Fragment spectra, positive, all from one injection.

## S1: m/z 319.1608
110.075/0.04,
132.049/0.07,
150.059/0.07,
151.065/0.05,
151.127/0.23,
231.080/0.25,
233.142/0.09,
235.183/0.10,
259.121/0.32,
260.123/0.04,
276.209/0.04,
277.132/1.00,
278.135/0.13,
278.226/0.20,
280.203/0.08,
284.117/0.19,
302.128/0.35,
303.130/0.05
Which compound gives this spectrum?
Likely metal adduct ion. Estimated probability 0.55. Elutes at 178 s.

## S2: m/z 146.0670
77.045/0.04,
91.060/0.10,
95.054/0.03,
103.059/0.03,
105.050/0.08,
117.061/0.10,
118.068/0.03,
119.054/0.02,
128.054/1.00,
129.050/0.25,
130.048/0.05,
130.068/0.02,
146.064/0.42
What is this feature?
C6H12NOS+; most likely C6H11NOS as [M+H]+. No structure assigned. Estimated probability 0.88. Elutes at 189 s.
Peak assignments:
  91.060 C4H11S+ (C2HNO lost)
  128.054 C6H10NS+ (H2O lost)
  146.064 C6H12NOS+ precursor

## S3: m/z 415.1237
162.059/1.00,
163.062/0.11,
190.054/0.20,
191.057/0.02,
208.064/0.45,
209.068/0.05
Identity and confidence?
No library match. Ranked ion formulas (unconfirmed): C14H27N2O8S2+ (score 0.11, explains 100%). Elutes at 172 s.

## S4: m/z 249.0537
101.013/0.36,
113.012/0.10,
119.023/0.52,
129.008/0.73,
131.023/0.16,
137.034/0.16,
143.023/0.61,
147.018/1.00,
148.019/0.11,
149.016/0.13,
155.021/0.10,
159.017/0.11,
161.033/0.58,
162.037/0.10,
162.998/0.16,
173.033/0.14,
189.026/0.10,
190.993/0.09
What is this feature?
Reads as calcium adduct ion (CaC11H14N2Cl+). Estimated probability 0.58. Elutes at 20 s.

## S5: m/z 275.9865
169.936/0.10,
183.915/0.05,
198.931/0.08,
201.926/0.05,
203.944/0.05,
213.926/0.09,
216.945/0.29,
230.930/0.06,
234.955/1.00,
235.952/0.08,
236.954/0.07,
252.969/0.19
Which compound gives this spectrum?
Likely inorganic or metal-containing ion. Estimated probability 0.80. Elutes at 14 s.

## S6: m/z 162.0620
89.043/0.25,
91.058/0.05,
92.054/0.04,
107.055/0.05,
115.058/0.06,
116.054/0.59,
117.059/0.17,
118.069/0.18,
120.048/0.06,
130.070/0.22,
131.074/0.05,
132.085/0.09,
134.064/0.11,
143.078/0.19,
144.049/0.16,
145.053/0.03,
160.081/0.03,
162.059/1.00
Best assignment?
C6H12NO2S+; most likely C6H11NO2S as [M+H]+. No structure assigned. Estimated probability 0.90. Elutes at 212 s.
Peak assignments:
  89.043 C4H9S+ (C2H3NO2 lost)
  91.058 C4H11S+ (C2HNO2 lost)
  92.054 C3H10NS+ (C3H2O2 lost)
  116.054 C5H10NS+ (CH2O2 lost)
  118.069 C5H12NS+ (CO2 lost)
  120.048 C4H10NOS+ (C2H2O lost)
  134.064 C5H12NOS+ (CO lost)
  144.049 C6H10NOS+ (H2O lost)
  162.059 C6H12NO2S+ precursor

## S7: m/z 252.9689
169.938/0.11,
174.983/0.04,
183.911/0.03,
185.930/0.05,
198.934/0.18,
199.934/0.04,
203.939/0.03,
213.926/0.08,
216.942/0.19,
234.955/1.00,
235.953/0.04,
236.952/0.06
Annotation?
Likely inorganic or metal-containing ion. Estimated probability 0.80. Elutes at 8 s.

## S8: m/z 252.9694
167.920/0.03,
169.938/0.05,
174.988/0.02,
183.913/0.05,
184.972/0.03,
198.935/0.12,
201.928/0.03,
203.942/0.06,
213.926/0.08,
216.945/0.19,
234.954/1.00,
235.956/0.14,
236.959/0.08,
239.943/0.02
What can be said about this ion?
Likely inorganic or metal-containing ion. Estimated probability 0.80. Elutes at 11 s.

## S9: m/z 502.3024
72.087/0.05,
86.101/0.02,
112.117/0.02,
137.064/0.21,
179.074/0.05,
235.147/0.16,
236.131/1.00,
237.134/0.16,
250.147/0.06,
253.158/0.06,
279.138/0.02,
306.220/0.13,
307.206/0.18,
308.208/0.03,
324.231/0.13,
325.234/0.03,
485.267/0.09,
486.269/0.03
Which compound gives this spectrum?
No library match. Ranked ion formulas (unconfirmed): C29H44NO4S+ (score 0.23, explains 88%). Elutes at 216 s.

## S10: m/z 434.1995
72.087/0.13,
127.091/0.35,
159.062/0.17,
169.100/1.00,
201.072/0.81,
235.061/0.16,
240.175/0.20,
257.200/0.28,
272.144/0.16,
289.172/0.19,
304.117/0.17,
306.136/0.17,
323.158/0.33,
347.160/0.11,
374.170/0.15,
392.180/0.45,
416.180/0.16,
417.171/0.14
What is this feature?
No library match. Formula: undetermined. Precursor loses NH3 to 417.171, C6H10O5 to 272.144. Elutes at 66 s.

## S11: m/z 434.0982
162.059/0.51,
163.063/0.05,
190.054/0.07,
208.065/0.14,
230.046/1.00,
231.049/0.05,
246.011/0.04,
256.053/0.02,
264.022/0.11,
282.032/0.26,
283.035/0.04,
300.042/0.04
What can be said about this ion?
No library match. Ranked ion formulas (unconfirmed): C15H21N3O10P+ (score 0.36, explains 100%). Elutes at 171 s.

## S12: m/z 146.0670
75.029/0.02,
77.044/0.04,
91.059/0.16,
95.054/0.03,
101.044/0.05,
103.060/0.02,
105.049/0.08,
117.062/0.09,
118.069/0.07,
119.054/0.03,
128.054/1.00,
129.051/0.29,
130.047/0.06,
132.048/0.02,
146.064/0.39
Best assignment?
C6H12NOS+; most likely C6H11NOS as [M+H]+. No structure assigned. Estimated probability 0.88. Elutes at 191 s.
Peak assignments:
  91.059 C4H11S+ (C2HNO lost)
  101.044 C5H9S+ (CH3NO lost)
  118.069 C5H12NS+ (CO lost)
  128.054 C6H10NS+ (H2O lost)
  146.064 C6H12NOS+ precursor

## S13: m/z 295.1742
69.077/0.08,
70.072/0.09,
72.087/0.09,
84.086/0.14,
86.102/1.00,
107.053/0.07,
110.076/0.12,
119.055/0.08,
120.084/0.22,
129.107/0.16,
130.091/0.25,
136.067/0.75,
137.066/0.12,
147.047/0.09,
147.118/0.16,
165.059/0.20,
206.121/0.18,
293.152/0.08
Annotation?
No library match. Formula: undetermined. Elutes at 162 s.

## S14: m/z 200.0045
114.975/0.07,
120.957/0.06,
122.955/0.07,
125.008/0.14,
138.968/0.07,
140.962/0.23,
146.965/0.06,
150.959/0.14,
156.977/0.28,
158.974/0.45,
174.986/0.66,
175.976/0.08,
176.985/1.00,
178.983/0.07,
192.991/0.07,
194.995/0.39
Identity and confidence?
Likely inorganic or metal-containing ion. Estimated probability 0.80. Elutes at 8 s.

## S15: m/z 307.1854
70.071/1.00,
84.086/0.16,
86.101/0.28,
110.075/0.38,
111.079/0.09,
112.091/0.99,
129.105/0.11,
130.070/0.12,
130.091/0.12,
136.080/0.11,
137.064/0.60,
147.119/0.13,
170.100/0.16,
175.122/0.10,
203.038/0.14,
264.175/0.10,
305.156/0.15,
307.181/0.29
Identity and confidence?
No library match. Formula: undetermined. Elutes at 184 s.

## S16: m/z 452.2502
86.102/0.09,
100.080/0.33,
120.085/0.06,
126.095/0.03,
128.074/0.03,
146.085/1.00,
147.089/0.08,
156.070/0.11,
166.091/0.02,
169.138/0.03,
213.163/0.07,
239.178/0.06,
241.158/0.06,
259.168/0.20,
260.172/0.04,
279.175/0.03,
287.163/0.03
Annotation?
Best ion formula, uncertain: C20H38NO10+. This spectrum alone may not be enough to confirm it. Much of the strong signal is not assigned to this ion. Elutes at 220 s.

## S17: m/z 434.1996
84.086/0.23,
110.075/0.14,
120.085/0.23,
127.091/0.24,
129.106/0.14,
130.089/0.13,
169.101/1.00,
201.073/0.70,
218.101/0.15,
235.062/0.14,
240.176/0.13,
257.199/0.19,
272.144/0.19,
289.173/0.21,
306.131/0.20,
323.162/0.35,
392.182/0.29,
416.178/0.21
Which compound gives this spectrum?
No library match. Formula: undetermined. Precursor loses C6H10O5 to 272.144. Elutes at 53 s.

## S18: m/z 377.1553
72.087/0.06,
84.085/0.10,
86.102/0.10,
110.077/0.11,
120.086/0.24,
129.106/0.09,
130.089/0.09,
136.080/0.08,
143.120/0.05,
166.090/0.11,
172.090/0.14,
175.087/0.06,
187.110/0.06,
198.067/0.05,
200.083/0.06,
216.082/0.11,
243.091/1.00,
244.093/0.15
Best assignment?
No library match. Ranked ion formulas (unconfirmed): C19H25N2O4S+ (score 0.13, explains 73%). Elutes at 198 s.

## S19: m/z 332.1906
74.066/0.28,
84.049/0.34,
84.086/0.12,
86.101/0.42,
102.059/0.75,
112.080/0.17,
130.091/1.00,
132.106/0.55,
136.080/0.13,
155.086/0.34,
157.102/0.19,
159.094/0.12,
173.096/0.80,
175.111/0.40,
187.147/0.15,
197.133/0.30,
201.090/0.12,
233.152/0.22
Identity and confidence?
Best ion formula, uncertain: C19H26NO4+. A better scan would help confirm this. Much of the strong signal is not assigned to this ion. Elutes at 160 s.

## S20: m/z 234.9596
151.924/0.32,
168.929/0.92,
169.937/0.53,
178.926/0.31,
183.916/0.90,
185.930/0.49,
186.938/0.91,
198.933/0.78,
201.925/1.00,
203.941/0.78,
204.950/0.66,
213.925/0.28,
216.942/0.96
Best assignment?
Likely inorganic or metal-containing ion. Estimated probability 0.80. Elutes at 4 s.

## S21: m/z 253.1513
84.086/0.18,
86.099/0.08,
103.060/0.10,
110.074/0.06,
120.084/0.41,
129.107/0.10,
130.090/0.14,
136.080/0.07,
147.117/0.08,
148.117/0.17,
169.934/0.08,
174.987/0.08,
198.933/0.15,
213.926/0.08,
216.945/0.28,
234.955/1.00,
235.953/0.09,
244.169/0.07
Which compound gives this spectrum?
The ion is C11H22N2NaO3+. Another ion of the same compound would help confirm this. Much of the strong signal is not assigned to this ion. Elutes at 144 s.

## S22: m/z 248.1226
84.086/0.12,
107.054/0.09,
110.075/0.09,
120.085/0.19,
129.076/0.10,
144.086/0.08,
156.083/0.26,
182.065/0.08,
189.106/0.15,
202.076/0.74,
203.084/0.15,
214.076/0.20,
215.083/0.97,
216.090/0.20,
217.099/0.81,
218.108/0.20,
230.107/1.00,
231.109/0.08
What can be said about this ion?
Likely metal adduct ion. Estimated probability 0.51. Elutes at 165 s.

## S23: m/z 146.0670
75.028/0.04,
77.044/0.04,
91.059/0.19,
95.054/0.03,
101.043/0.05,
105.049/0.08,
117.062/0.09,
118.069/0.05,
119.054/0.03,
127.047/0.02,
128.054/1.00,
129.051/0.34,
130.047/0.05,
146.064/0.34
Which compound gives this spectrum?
C6H12NOS+; most likely C6H11NOS as [M+H]+. No structure assigned. Estimated probability 0.88. Elutes at 194 s.
Peak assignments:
  91.059 C4H11S+ (C2HNO lost)
  101.043 C5H9S+ (CH3NO lost)
  118.069 C5H12NS+ (CO lost)
  128.054 C6H10NS+ (H2O lost)
  146.064 C6H12NOS+ precursor

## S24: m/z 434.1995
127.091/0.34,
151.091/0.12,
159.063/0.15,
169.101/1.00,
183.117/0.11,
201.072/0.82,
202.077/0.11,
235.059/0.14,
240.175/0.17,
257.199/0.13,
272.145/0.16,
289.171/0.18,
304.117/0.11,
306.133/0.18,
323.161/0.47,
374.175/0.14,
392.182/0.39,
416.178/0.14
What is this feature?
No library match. Formula: undetermined. Precursor loses C6H10O5 to 272.145. Elutes at 64 s.

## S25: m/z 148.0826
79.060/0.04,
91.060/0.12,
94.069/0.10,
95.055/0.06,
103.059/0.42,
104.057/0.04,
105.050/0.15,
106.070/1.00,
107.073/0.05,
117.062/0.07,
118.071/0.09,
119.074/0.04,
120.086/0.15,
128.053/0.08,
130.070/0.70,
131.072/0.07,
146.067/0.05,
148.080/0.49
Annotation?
C6H14NOS+; most likely C6H13NOS as [M+H]+. No structure assigned. Estimated probability 0.83. Elutes at 223 s.
Peak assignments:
  103.059 C5H11S+ (CH3NO lost)
  106.070 C4H12NS+ (C2H2O lost)
  118.071 C5H12NS+ (CH2O lost)
  120.086 C5H14NS+ (CO lost)
  130.070 C6H12NS+ (H2O lost)
  148.080 C6H14NOS+ precursor

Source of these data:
Source: Mus musculus
MS platform: impact
Health: Chagas disease (infected)
Extract: 50% methanol
Infection phase: post
Treatment: Trypanosoma cruzi infection (CL+Luc)
Latitude and longitude as deposited: 32.84 N, 117.26 W
Method: LC-MS C18 positive ESI, maXis Impact
Material: feces
Time: day 28 post-infection
MassIVE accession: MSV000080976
